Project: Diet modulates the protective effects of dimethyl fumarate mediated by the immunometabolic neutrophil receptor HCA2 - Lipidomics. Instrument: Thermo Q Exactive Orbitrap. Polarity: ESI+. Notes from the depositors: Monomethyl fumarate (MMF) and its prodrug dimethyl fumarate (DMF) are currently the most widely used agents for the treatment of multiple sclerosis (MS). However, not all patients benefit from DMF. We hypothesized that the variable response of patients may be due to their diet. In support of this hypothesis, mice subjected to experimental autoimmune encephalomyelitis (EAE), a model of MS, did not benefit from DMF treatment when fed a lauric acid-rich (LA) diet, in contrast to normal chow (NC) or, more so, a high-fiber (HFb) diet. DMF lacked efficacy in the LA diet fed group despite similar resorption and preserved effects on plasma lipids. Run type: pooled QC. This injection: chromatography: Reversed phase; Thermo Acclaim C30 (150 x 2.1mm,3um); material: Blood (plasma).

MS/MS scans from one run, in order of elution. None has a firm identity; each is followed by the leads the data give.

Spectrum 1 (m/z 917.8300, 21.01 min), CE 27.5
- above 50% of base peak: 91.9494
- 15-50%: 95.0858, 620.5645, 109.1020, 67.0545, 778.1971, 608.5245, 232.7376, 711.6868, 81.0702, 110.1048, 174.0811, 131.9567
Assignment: No annotation.

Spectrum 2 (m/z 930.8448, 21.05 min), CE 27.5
- above 50% of base peak: 631.5602, 95.0859 [C7H11+], 81.0702 [C6H9+], 630.5560, 67.0547 [C5H7+], 109.1018 [C8H13+]
- 15-50%: 83.0858 [C6H11+], 121.1018 [C9H13+], 135.1174 [C10H15+], 97.1014 [C7H13+], 91.9517, 69.0703 [C5H9+], 603.5319, 605.5422 [C38H71NO4+•], 604.5359 [C38H70NO4+], 602.5220, 96.0892, 123.1175 [C9H15+], 266.2572, 265.2523 [C18H33O+], 633.5772, 93.0704 [C7H9+], 111.1174 [C8H15+], 632.5688, 107.0859 [C8H11+]
- 4-15%: 136.1209, 149.1337 [C11H17+], 79.0546 [C6H7+]
Assignment: Tentative composition C59H112NO6+.

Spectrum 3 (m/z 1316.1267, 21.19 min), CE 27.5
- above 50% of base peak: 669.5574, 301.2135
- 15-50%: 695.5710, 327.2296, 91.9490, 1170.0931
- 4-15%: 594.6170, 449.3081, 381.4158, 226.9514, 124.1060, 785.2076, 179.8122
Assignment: Tentative composition C90H148NaO4+. Another ion of the same compound would help confirm this. Some main peaks are unassigned, so the spectrum may be mixed.

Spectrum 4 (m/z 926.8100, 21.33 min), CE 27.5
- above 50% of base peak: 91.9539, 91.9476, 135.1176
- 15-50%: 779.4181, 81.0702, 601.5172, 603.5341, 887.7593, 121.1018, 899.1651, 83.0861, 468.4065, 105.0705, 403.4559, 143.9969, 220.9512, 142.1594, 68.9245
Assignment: Ion formula C59H108NO6+; adduct and structure open. This scan alone may not settle the call. Some main peaks are unassigned, so the spectrum may be mixed.

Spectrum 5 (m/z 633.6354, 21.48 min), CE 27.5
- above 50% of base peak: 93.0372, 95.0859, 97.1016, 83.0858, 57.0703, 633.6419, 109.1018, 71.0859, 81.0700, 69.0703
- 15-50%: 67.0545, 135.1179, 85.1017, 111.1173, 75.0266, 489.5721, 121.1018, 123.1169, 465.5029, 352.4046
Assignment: No confident match or formula. The spectrum may be mixed.

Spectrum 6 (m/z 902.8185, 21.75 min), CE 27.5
- above 50% of base peak: 603.5381 [C39H71O4+]
- 15-50%: 265.2536 [C18H33O+], 91.9502, 97.1017 [C7H13+], 83.0860 [C6H11+], 95.0859 [C7H11+], 135.1174 [C10H15+], 81.0702 [C6H9+], 121.1018 [C9H13+], 69.0702 [C5H9+]
- 4-15%: 109.1012 [C8H13+], 819.1364, 123.1172 [C9H15+], 620.5431 [C39H72O5+•], 67.0550 [C5H7+], 265.2256, 339.2909 [C21H39O3+], 621.4891, 319.0435, 212.1212 [C15H16O+•], 250.1723 [C19H22+•], 247.2428 [C18H31+], 71.0077
Assignment: Tentative composition C57H108NO6+.

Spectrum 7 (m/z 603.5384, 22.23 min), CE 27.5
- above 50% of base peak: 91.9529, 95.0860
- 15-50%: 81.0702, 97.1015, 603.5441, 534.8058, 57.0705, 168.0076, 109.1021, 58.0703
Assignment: Tentative composition C39H71O4+. This scan alone may not settle the call.

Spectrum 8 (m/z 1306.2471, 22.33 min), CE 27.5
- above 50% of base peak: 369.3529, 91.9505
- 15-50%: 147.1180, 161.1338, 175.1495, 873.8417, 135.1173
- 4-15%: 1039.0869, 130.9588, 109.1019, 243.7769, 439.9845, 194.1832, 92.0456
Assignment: Unknown.

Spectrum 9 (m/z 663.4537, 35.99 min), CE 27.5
- above 50% of base peak: 495.2679 [C30H40O4P+ (loss of C12H24)]
- 15-50%: 551.3284 [C34H48O4P+ (loss of C8H16)], 439.2057 [C26H32O4P+], 91.9532
- 4-15%: 372.8192, 432.5095, 119.9936, 189.8676, 259.2501, 195.9318, 395.8685, 73.1048
Assignment: Tentatively Tris(2,4-di-tert-butylphenyl)phosphate, CC(C)(C)c1ccc(OP(=O)(Oc2ccc(C(C)(C)C)cc2C(C)(C)C)Oc2ccc(C(C)(C)C)cc2C(C)(C)C)c(C(C)(C)C)c1 (C42H63O4P, [M+H]+). This scan alone may not settle the call.
Candidates for C42H63O4P [M+H]+, with the chance of each: Tris(2,4-di-tert-butylphenyl)phosphate, CC(C)(C)c1ccc(OP(=O)(Oc2ccc(C(C)(C)C)cc2C(C)(C)C)Oc2ccc(C(C)(C)C)cc2C(C)(C)C)c(C(C)(C)C)c1, p=0.64; tris(3,5-ditert-butylphenyl) phosphate, CC(C)(C)c1cc(OP(=O)(Oc2cc(C(C)(C)C)cc(C(C)(C)C)c2)Oc2cc(C(C)(C)C)cc(C(C)(C)C)c2)cc(C(C)(C)C)c1, p=0.06; none of these, p=0.30
